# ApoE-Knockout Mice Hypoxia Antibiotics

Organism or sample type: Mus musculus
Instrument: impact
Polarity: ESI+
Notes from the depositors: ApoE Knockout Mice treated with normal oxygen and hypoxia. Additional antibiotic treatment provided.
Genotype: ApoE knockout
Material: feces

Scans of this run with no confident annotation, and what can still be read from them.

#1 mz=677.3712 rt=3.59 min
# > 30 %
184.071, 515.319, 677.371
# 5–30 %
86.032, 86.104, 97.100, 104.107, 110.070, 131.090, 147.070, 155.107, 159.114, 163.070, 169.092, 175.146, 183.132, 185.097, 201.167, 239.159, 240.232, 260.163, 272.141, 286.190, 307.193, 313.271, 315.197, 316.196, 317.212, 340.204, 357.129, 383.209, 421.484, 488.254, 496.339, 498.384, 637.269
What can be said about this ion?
Precursor loses C6H10O5 to 515.319. Fragments with one fitting formula: 104.107 C5H14NO+, 97.100 C7H13+. Possible markers: 104.107 (choline).

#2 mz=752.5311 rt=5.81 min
# > 30 %
146.983 [C4H4O4P+], 184.074
# 5–30 %
95.085 [C7H11+], 164.993 [C4H6O5P+], 478.328 [C24H49NO6P+], 549.485, 551.506 [C35H67O4+], 569.449, 571.467, 572.472, 573.486, 695.458 [C39H68O8P+ (C3H7N lost)], 696.469, 697.472
# ≤ 5 %
81.070, 97.101, 107.087, 121.106, 139.157, 149.130, 197.983, 203.177, 226.229, 239.244, 361.275, 370.193, 404.236, 439.225 [C23H36O6P+], 441.237, 485.232, 547.473 [C35H63O4+], 550.498, 571.390, 666.482, 693.436, 745.433
What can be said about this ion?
A weak lead: PC 34:5, C42H74NO8P, [M+H]+. This scan alone may not settle the call.

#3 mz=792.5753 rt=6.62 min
# > 30 %
184.074
# 5–30 %
86.093, 119.088, 125.000 [C2H6O4P+], 146.981, 185.078, 296.137, 338.195 [C18H28NO5+], 651.534, 721.454
# ≤ 5 %
95.862, 100.114, 126.107, 133.084, 184.026 [C7H6NO5+], 186.082, 187.108, 219.181, 221.148, 281.982, 310.732, 337.195, 355.232, 574.325, 605.553, 609.482, 613.486, 623.524, 624.501, 662.428, 718.891, 737.472, 746.503, 789.555, 790.590, 792.564
Which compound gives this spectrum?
Likely the lipid PC 34:1;O2 (C42H82NO10P, [M+H]+).

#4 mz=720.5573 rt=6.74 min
# > 30 %
184.074
# 5–30 %
64.984, 86.097 [C5H12N+], 95.086 [C7H11+], 104.092, 109.105, 117.088, 124.999 [C2H6O4P+], 149.132 [C11H17+], 165.092 [C10H13O2+], 185.071, 186.079, 219.160 [C11H23O4+], 261.232, 265.251 [C18H33O+], 279.267 [C19H35O+], 282.279 [C18H36NO+], 283.281, 286.276 [C17H36NO2+], 287.290, 310.318, 312.285, 375.730, 419.337, 423.220, 540.487, 551.317, 576.509 [C33H71NO4P+ (C6H8O4 lost)], 577.514, 579.534 [C37H71O4+ (C2H8NO4P lost)], 717.431, 718.604, 718.659
# ≤ 5 %
699.414, 718.418
What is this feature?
Tentative composition C39H79NO8P+. Likely class: Glycerophospholipids.
